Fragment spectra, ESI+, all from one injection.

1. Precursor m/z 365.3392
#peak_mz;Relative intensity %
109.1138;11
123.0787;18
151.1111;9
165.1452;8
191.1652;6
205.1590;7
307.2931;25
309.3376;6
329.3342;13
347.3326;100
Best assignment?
Best ion formula, uncertain: C24H45O2+. It comes off at 26.5 min.

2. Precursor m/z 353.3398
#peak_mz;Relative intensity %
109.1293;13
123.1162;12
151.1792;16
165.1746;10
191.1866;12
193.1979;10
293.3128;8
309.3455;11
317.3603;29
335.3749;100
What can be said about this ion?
The ion is C23H45O2+. A better scan would help confirm this. Much of the strong signal is not assigned to this ion. It comes off at 26.7 min.

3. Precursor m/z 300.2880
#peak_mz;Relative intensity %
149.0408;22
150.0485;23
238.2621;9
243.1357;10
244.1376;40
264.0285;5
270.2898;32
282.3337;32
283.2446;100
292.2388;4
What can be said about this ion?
The ion is C18H38NO2+. Much of the strong signal is not assigned to this ion. It comes off at 26.5 min.

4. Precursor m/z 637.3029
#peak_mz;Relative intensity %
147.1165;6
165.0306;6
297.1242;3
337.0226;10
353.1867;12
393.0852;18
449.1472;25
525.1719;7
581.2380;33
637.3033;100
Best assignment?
Best ion formula, uncertain: C33H51O8P2+. Confidence 0.61. It comes off at 26.6 min.
Chance of each structure for C33H50O8P2 [M+H]+: 0.41 CC(C)(C)c1ccc(OP2(=O)OCC3(CO2)COP(=O)(Oc2ccc(C(C)(C)C)cc2C(C)(C)C)OC3)c(C(C)(C)C)c1 | 0.59 not listed
Peaks: 147.1165: C11H15+ | 165.0306: C5H10O4P+ | 297.1242: C15H22O4P+ | 337.0226: C11H15O8P2+ | 353.1867: C19H30O4P+ | 393.0852: C15H23O8P2+ | 449.1472: C19H31O8P2+ | 581.2380: C29H43O8P2+ (C4H8 lost) | 637.3033: C33H51O8P2+ precursor

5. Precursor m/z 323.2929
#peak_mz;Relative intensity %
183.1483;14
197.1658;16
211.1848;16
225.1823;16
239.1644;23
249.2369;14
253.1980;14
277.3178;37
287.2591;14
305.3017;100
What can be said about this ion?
Best ion formula, uncertain: C21H39O2+. A better scan would help confirm this. Much of the strong signal is not assigned to this ion. It comes off at 26.9 min.

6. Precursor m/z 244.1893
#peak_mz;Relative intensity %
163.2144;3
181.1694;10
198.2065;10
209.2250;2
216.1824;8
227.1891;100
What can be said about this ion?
Best ion formula, uncertain: C13H26NO3+. It comes off at 25.9 min.

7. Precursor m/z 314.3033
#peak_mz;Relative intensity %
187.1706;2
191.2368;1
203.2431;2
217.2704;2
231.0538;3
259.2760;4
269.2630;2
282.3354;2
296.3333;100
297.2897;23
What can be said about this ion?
Best ion formula, uncertain: C19H40NO2+. Much of the strong signal is not assigned to this ion. It comes off at 25.9 min.

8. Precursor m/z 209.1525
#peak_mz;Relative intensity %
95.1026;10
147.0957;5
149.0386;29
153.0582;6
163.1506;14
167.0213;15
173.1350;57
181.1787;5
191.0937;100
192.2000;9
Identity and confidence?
The ion is C13H21O2+. A better scan would help confirm this. Much of the strong signal is not assigned to this ion. It comes off at 27.0 min.

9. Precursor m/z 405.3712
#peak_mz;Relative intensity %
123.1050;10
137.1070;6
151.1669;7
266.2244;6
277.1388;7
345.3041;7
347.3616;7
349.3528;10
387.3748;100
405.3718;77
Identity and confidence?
Best ion formula, uncertain: C27H49O2+. A better scan would help confirm this. Much of the strong signal is not assigned to this ion. It comes off at 25.1 min.

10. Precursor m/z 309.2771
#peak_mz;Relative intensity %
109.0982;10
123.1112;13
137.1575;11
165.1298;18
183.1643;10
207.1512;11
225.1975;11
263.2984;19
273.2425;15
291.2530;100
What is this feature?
Best ion formula, uncertain: C20H37O2+. A better scan would help confirm this. Much of the strong signal is not assigned to this ion. It comes off at 27.4 min.

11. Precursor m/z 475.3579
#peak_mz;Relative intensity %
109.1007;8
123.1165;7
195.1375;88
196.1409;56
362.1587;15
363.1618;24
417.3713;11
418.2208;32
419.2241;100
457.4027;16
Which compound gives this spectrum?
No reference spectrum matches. No formula scored well. Small ions: 123.1165 C9H15+, 109.1007 C8H13+. It comes off at 27.4 min.

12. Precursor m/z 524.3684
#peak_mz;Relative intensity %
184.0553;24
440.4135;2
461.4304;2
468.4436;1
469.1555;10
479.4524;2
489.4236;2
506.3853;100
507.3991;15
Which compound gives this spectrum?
Best ion formula, uncertain: C26H55NO7P+. A better scan would help confirm this. Much of the strong signal is not assigned to this ion. It comes off at 24.6 min.

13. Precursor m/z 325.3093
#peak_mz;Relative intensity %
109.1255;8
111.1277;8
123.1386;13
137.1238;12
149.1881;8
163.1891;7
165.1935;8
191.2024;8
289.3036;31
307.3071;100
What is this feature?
The ion is C21H41O2+. A better scan would help confirm this. Much of the strong signal is not assigned to this ion. It comes off at 26.9 min.

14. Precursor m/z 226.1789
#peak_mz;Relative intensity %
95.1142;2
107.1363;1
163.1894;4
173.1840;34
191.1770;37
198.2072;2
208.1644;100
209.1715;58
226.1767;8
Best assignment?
Best ion formula, uncertain: C13H24NO2+. Much of the strong signal is not assigned to this ion. It comes off at 25.5 min.

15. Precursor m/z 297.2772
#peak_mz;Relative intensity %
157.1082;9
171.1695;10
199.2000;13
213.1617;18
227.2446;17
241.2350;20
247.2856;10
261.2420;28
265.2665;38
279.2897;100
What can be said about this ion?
The ion is C19H37O2+. A better scan would help confirm this. Much of the strong signal is not assigned to this ion. It comes off at 25.7 min.

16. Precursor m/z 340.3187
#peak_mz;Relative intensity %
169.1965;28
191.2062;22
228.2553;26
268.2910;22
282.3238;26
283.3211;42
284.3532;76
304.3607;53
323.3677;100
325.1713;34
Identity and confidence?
The ion is C21H42NO2+. A better scan would help confirm this. It comes off at 27.5 min.

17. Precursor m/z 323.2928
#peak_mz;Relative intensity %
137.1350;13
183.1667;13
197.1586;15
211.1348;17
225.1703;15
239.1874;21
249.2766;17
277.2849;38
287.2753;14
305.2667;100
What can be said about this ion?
The ion is C21H39O2+. A better scan would help confirm this. Much of the strong signal is not assigned to this ion. It comes off at 25.9 min.

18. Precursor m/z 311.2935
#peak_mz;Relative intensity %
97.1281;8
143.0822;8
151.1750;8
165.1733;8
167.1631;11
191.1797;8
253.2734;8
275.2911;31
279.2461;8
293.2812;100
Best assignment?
Ion C20H39O2+, likely [M+H]+ of C20H38O2; structure open. It comes off at 27.4 min.

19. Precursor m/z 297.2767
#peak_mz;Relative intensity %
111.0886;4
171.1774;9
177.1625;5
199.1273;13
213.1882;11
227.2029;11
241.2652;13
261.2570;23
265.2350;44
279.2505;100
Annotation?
Best ion formula, uncertain: C19H37O2+. A better scan would help confirm this. Much of the strong signal is not assigned to this ion. It comes off at 24.7 min.

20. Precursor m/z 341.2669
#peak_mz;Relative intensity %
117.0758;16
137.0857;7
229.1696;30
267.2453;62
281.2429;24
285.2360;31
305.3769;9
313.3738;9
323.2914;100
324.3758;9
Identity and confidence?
Best ion formula, uncertain: C20H37O4+. This ion alone may not settle the call. It comes off at 27.3 min.

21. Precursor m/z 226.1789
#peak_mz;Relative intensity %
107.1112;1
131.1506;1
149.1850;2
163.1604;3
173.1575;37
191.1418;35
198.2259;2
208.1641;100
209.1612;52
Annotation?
The ion is C13H24NO2+. A better scan would help confirm this. Much of the strong signal is not assigned to this ion. It comes off at 26.7 min.

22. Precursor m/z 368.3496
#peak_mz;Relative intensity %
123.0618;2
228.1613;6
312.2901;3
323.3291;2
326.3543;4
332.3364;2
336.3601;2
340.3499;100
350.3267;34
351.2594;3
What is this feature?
Best ion formula, uncertain: C23H46NO2+. A better scan would help confirm this. It comes off at 26.1 min.

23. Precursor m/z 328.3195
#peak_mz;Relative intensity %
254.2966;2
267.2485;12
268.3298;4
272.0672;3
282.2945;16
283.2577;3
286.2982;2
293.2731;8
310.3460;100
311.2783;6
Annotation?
The ion is C20H42NO2+. Much of the strong signal is not assigned to this ion. It comes off at 25.4 min.

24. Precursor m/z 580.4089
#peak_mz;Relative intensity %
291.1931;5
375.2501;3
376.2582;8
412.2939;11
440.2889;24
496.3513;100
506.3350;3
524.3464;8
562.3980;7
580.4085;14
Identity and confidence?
Best ion formula, uncertain: C35H54N3O4+. Confidence 0.61. It comes off at 25.0 min.
Peaks: 376.2582: C21H34N3O3+ | 412.2939: C25H38N3O2+ | 440.2889: C26H38N3O3+ | 496.3513: C30H46N3O3+ (C5H8O lost) | 524.3464: C31H46N3O4+ (C4H8 lost) | 562.3980: C35H52N3O3+ (H2O lost) | 580.4085: C35H54N3O4+ precursor

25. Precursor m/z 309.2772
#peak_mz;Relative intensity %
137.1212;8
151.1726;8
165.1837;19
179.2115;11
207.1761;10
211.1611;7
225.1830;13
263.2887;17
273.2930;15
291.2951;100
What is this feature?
Best ion formula, uncertain: C20H37O2+. Much of the strong signal is not assigned to this ion. It comes off at 26.4 min.

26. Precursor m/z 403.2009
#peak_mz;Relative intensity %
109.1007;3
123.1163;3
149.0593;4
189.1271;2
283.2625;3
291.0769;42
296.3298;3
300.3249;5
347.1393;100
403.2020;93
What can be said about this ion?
Best ion formula, uncertain: C23H32O4P+. Confidence 0.67. It comes off at 25.8 min.
Chance of each structure for C23H31O4P [M+H]+: 0.46 Cc1cc2c(c(C(C)(C)C)c1)OP(=O)(O)Oc1c(cc(C)cc1C(C)(C)C)C2 | 0.54 not listed
Peaks: 291.0769: C15H16O4P+ | 347.1393: C19H24O4P+ (C4H8 lost) | 403.2020: C23H32O4P+ precursor

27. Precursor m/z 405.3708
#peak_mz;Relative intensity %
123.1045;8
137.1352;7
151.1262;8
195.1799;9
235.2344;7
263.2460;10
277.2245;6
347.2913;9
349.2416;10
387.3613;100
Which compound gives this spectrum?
Best ion formula, uncertain: C27H49O2+. Confidence 0.89. It comes off at 26.0 min.
Chance of each structure for C27H48O2 [M+H]+: 0.19 CC(C)CCCC(C)C1CCC2(C)C3CCC4OC(O)CCC4(C)C3CCC12C | 0.11 5alpha-Hydroxycholesterol, CC(C)CCCC(C)C1CCC2C3CCC4(O)CC(O)CCC4(C)C3CCC12C | 0.06 5alpha-cholestane-5,6beta-diol, CC(C)CCCC(C)C1CCC2C3CC(O)C4(O)CCCCC4(C)C3CCC12C | 0.64 not listed
Peaks: 387.3613: C27H47O+ (H2O lost)

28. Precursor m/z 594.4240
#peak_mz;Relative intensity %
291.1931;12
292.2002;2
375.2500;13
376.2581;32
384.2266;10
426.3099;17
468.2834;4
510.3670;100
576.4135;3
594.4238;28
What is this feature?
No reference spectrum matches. Candidate ion formulas, none certain: C36H56N3O4+, score 0.52. Under C36H56N3O4+: assigned ions: 510.3670 C31H48N3O3+, 468.2834 C27H38N3O4+, 426.3099 C26H40N3O2+, 384.2266 C22H30N3O3+, 376.2581 C21H34N3O3+. It comes off at 26.3 min.

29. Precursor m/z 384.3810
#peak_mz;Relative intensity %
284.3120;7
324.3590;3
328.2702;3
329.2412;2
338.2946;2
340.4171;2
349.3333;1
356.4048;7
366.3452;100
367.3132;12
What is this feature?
The ion is C24H50NO2+. Much of the strong signal is not assigned to this ion. It comes off at 27.1 min.

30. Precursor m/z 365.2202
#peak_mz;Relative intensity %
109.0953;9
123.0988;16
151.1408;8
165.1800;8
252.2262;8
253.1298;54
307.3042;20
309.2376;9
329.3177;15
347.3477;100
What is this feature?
The ion is C23H29N2O2+. A better scan would help confirm this. It comes off at 25.3 min.

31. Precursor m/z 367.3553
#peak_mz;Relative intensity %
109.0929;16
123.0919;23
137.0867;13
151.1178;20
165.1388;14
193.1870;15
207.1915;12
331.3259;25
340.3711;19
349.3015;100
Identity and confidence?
Best ion formula, uncertain: C24H47O2+. Much of the strong signal is not assigned to this ion. It comes off at 27.2 min.

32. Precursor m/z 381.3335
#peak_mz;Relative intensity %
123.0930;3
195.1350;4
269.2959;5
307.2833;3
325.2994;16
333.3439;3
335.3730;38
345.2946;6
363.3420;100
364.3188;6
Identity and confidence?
The ion is C24H45O3+. A better scan would help confirm this. Much of the strong signal is not assigned to this ion. It comes off at 25.4 min.

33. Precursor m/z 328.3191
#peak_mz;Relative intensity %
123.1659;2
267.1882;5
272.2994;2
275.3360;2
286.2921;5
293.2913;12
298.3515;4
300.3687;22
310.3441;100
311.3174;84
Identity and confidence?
The ion is C20H42NO2+. It comes off at 27.4 min.

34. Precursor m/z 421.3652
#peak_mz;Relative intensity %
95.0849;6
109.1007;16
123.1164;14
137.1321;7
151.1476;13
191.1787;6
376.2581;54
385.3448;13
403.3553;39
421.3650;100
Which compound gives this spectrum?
The ion is C27H49O3+. Confidence 0.95. It comes off at 25.0 min.
Peaks: 95.0849: C7H11+ | 109.1007: C8H13+ | 123.1164: C9H15+ | 137.1321: C10H17+ | 151.1476: C11H19+ | 191.1787: C14H23+ | 385.3448: C27H45O+ (2 H2O lost) | 403.3553: C27H47O2+ (H2O lost) | 421.3650: C27H49O3+ precursor

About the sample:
Organism: Homo sapiens
MS platform: LTQ Orbitrap Velos
Study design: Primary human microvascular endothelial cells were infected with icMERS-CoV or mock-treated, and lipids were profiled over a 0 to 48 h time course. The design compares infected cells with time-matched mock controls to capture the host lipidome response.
Time: 48 h
Method: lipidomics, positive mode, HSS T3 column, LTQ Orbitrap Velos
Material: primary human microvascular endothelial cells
Treatment: mock infection
Extract: MPLEx chloroform phase (lipids)
Data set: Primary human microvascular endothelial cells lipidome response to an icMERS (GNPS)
